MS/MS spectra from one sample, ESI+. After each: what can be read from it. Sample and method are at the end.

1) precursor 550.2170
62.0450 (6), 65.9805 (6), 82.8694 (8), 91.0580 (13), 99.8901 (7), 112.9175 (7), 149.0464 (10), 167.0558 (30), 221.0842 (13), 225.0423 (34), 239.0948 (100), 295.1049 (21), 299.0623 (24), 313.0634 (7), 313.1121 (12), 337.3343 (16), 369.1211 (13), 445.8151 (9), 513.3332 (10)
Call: Reads as siloxane background ion. tR 1.1 min.

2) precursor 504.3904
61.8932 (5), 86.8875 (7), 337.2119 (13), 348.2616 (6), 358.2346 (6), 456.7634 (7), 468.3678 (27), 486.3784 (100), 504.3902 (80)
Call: Tentative composition C27H54NO7+. tR 6.1 min.
Chance of each structure for C27H53NO7 [M+H]+: 2,3,4,5,6-pentahydroxy-N-(2-oxohenicosyl)hexanamide, CCCCCCCCCCCCCCCCCCCC(=O)CNC(=O)C(O)C(O)C(O)C(O)CO 0.12; something else 0.88
Annotated peaks: 504.3902 precursor; 486.3784 C27H52NO6+ loss of H2O; 468.3678 C27H50NO5+ loss of 2 H2O

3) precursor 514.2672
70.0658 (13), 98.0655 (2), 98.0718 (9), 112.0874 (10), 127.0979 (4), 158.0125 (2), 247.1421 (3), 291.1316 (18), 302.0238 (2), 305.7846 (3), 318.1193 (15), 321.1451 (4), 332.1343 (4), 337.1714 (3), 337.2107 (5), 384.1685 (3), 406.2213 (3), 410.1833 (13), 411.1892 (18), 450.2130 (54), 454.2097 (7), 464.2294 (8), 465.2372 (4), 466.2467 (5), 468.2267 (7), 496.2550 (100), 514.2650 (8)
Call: Fragments with one fitting formula: 70.0658 C4H8N+. tR 5.4 min.

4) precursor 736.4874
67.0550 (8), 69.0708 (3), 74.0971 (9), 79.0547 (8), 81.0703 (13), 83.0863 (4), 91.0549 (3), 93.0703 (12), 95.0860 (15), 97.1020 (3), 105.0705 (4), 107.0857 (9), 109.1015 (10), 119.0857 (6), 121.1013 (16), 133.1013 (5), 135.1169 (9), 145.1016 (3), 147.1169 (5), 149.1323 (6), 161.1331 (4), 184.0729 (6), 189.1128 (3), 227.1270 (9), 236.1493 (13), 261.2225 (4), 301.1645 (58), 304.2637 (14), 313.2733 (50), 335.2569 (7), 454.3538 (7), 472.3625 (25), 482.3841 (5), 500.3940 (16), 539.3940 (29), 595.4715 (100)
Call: Tentative composition C41H71NO8P+. tR 8.1 min.

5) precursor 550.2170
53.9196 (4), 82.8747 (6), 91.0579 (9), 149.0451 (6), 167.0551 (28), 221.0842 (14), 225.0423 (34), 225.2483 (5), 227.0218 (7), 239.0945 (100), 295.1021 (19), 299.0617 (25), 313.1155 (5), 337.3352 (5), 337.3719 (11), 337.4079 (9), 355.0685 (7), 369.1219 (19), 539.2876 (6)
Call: Reads as siloxane background ion. tR 2.2 min.

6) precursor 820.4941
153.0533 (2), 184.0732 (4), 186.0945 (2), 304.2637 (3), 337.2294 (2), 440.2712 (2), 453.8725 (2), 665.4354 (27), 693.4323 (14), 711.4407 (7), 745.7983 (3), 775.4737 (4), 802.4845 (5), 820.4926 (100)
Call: Tentative composition C42H67N7NaO8+. tR 7.1 min.
Annotated peaks: 820.4926 precursor; 802.4845 C42H65N7NaO7+ loss of H2O; 775.4737 C41H64N6NaO7+ loss of CH3NO; 711.4407 C36H60N6NaO7+; 665.4354 C35H58N6NaO5+; 337.2294 C22H29N2O+; 304.2637 C20H34NO+; 184.0732 C10H11NNaO+

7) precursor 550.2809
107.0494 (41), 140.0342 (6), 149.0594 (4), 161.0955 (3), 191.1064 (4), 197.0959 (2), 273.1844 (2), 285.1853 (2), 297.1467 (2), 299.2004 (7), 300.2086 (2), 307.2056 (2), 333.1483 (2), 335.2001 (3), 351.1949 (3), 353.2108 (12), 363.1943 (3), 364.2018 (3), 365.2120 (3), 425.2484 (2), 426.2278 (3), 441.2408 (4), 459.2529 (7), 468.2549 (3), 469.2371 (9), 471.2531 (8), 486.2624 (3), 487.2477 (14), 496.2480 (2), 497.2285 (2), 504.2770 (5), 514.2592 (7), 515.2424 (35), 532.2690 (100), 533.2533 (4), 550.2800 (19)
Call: Ion C32H40NO7+, likely [M+H]+ of C32H39NO7; structure open. tR 6.2 min.
Annotated peaks: 550.2800 precursor; 532.2690 C32H38NO6+ loss of H2O; 515.2424 C32H35O6+ loss of H2O + NH3; 514.2592 C32H36NO5+ loss of 2 H2O; 504.2770 C31H38NO5+ loss of CH2O2; 487.2477 C31H35O5+ loss of CH5NO2; 471.2531 C31H35O4+ loss of CH5NO3; 469.2371 C31H33O4+ loss of CH7NO3; 459.2529 C30H35O4+ loss of C2H5NO3; 441.2408 C30H33O3+; 353.2108 C23H29O3+; 299.2004 C20H27O2+; 191.1064 C12H15O2+; 140.0342 C6H6NO3+; 107.0494 C7H7O+

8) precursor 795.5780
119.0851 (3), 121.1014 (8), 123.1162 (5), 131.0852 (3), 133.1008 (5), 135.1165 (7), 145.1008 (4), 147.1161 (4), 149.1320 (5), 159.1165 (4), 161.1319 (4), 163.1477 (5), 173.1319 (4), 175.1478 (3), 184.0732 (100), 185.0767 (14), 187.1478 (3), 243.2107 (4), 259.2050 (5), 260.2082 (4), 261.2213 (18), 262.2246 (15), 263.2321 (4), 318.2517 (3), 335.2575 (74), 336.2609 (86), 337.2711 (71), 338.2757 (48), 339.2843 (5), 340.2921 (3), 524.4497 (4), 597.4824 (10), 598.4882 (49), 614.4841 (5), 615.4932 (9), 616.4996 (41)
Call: Fragments with one fitting formula: 149.1320 C11H17+, 135.1165 C10H15+, 133.1008 C10H13+, 121.1014 C9H13+. tR 8.2 min.

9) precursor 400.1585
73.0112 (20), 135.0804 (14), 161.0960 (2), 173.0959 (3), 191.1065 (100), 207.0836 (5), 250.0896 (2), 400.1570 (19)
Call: Tentative composition C22H26NO4S+. Likely class: Benzene and substituted derivatives. tR 6.1 min.
Annotated peaks: 400.1570 precursor; 207.0836 C12H15OS+; 191.1065 C12H15O2+; 135.0804 C9H11O+; 73.0112 C3H5S+

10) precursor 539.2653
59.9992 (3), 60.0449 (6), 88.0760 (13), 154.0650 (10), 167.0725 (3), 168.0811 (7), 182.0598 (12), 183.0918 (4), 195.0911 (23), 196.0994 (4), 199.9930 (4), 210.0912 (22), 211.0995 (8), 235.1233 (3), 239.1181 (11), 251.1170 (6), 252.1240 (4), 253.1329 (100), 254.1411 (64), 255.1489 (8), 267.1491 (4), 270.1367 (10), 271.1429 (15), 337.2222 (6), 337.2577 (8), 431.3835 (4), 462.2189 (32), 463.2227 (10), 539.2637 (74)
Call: Tentative composition C32H35N4O4+. tR 4.7 min.
Annotated peaks: 539.2637 precursor; 462.2189 C30H28N3O2+ loss of C2H7NO2; 267.1491 C17H19N2O+; 255.1489 C16H19N2O+; 254.1411 C16H18N2O+•; 253.1329 C16H17N2O+; 252.1240 C13H18NO4+; 251.1170 C16H15N2O+; 239.1181 C15H15N2O+; 210.0912 C14H12NO+; 195.0911 C13H11N2+; 182.0598 C12H8NO+; 168.0811 C12H10N+; 154.0650 C11H8N+; 88.0760 C4H10NO+; 60.0449 C2H6NO+

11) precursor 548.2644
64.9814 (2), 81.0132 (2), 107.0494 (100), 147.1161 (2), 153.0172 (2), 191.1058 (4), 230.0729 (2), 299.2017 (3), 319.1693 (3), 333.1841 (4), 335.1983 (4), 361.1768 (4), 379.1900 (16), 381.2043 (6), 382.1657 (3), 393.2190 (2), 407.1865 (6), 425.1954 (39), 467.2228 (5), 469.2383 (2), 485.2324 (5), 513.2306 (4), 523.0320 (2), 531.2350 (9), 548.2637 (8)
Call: Fragments with one fitting formula: 107.0494 C7H7O+. Tentative formulas, best first: C24H42N3O9S+ 0.34. tR 7.1 min.

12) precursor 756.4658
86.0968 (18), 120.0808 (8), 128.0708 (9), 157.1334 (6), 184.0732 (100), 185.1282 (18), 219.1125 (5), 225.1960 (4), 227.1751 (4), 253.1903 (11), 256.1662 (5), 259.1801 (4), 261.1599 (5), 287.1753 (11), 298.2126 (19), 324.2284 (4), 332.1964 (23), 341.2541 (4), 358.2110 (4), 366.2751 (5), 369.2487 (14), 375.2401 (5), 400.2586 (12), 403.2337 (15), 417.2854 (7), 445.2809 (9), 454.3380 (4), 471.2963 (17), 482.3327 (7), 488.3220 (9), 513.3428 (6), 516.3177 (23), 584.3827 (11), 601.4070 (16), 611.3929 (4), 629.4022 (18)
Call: Fragments with one fitting formula: 128.0708 C6H10NO2+, 120.0808 C8H10N+, 86.0968 C5H12N+. tR 6.2 min.

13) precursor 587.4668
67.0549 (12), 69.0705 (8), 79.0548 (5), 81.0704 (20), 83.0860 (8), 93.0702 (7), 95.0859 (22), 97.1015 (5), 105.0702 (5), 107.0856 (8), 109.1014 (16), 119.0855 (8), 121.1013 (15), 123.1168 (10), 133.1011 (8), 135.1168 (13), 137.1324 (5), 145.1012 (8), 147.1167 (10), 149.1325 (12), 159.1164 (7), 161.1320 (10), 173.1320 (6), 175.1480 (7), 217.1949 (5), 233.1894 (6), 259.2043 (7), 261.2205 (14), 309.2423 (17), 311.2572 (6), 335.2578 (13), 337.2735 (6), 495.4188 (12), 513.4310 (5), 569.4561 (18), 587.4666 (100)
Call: Ion C37H63O5+, likely [M+H]+ of C37H62O5; structure open. Likely class: Glycerolipids. tR 8.2 min.
Annotated peaks: 587.4666 precursor; 569.4561 C37H61O4+ loss of H2O; 513.4310 C34H57O3+ loss of C3H6O2; 495.4188 C34H55O2+ loss of C3H8O3; 337.2735 C21H37O3+; 335.2578 C21H35O3+; 311.2572 C19H35O3+; 309.2423 C19H33O3+; 261.2205 C18H29O+; 233.1894 C16H25O+; 217.1949 C16H25+; 175.1480 C13H19+; 173.1320 C13H17+; 161.1320 C12H17+; 159.1164 C12H15+; 149.1325 C11H17+; 147.1167 C11H15+; 145.1012 C11H13+; 137.1324 C10H17+; 135.1168 C10H15+; 133.1011 C10H13+; 123.1168 C9H15+; 121.1013 C9H13+; 119.0855 C9H11+; 109.1014 C8H13+; 107.0856 C8H11+; 105.0702 C8H9+; 97.1015 C7H13+; 95.0859 C7H11+; 93.0702 C7H9+; 83.0860 C6H11+; 81.0704 C6H9+; 79.0548 C6H7+; 69.0705 C5H9+; 67.0549 C5H7+

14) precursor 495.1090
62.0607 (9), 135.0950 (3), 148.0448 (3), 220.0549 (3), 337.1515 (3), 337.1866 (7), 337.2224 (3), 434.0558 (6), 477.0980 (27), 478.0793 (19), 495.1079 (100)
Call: Mass differences fit H2O to 477.0980. Fragments with one fitting formula: 62.0607 C2H8NO+. Tentative formulas, best first: C21H23N2O10S+ 0.13. tR 6.5 min.

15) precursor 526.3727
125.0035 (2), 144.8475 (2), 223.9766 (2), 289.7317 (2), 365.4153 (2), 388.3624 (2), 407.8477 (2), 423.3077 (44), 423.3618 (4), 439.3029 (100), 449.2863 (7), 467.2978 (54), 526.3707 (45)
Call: Tentative composition C27H53NNaO7+. Another ion of the same compound would help confirm this. tR 6.1 min.
Annotated peaks: 526.3707 precursor; 467.2978 C24H44NaO7+ loss of C3H9N; 439.3029 C23H44NaO6+ loss of C4H9NO; 423.3077 C23H44NaO5+

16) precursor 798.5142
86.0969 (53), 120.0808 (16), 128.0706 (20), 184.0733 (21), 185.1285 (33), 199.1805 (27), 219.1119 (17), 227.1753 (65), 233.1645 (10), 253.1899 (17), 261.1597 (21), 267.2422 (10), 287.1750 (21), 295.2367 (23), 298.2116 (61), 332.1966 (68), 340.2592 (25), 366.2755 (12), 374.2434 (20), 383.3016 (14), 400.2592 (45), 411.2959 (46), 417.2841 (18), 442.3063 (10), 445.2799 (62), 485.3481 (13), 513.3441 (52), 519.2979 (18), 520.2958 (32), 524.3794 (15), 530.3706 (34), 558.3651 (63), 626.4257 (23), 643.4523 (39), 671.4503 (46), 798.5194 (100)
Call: Fragments with one fitting formula: 120.0808 C8H10N+, 86.0969 C5H12N+. tR 7.1 min.

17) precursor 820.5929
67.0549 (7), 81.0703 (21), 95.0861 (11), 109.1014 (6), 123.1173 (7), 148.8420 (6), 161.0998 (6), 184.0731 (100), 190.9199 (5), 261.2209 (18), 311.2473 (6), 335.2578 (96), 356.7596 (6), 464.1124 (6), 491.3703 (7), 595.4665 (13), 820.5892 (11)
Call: Fragments with one fitting formula: 123.1173 C9H15+, 109.1014 C8H13+, 95.0861 C7H11+, 81.0703 C6H9+, 67.0549 C5H7+. tR 8.2 min.

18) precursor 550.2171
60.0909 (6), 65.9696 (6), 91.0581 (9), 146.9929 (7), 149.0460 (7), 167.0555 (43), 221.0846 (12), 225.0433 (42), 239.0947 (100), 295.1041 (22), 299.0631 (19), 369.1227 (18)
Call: Reads as siloxane background ion. tR 9.7 min.

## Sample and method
Species: Dioon edule
Instrument: Orbitrap Fusion
Setting: botanical garden, adult live plants
Material: leaf
Dataset: UM Matthaei botanical garden & Herbarium
